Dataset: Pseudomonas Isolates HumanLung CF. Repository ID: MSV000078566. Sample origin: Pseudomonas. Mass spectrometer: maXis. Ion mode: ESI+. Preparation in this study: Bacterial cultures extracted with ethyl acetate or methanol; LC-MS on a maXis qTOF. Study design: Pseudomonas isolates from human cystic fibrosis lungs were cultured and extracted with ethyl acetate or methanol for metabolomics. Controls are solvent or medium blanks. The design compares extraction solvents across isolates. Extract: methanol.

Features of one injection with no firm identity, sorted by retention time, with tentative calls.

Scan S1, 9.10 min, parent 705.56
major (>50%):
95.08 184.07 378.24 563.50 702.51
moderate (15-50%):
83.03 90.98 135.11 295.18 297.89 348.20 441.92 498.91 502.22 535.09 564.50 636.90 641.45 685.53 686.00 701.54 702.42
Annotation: A weak lead: SM 33:0;O4, C38H79N2O8P, [M+H-H2O]+.

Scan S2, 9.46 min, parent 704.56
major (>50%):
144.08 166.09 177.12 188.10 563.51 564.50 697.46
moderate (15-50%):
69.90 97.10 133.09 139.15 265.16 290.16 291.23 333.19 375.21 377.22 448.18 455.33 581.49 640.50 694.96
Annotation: Best ion formula, uncertain: C39H79NO7P+.

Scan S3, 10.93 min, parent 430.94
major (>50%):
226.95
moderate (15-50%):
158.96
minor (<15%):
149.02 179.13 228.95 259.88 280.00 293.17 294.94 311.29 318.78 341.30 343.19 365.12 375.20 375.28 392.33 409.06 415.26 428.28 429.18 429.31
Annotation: Reads as inorganic or metal-containing ion. A better scan would help confirm this. (p = 0.76)
